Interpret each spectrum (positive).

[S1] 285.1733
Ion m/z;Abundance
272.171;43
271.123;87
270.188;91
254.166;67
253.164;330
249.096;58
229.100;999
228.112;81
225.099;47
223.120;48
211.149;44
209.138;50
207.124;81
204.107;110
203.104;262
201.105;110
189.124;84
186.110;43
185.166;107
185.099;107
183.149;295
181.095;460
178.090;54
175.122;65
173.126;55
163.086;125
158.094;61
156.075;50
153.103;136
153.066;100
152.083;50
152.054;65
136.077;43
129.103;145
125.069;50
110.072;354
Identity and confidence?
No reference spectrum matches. Formula: undetermined. Low-mass fragments fit 153.103 C8H13N2O+, 129.103 C6H13N2O+. Eluted at 121 s.

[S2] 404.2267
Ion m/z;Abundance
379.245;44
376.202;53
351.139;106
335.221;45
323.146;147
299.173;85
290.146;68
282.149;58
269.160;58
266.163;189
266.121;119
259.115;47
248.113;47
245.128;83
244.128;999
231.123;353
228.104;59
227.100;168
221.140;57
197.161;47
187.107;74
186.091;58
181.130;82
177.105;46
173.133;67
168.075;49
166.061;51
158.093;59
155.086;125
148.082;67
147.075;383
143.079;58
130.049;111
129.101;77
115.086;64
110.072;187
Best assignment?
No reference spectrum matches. Formula: undetermined. Low-mass fragments fit 173.133 C13H17+, 130.049 C5H8NO3+, 115.086 C5H11N2O+. Eluted at 116 s.

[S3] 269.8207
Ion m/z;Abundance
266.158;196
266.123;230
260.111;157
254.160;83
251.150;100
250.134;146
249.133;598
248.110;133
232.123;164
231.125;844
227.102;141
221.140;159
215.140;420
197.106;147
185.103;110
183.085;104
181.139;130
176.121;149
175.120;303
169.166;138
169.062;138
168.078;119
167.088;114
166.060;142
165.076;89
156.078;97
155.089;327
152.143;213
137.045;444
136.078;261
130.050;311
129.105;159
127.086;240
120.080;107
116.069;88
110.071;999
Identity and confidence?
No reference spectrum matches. Formula: undetermined. Eluted at 118 s.

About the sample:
Species: Cutibacterium acnes
Mass spectrometer: maXis
Treatment: monoculture
Material: culture XAD16 extract
Method: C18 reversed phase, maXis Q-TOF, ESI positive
Strain: KPA171202
Extract: methanol-water (4:1)
Setting: anaerobic
Medium: BHI with XAD16
Project: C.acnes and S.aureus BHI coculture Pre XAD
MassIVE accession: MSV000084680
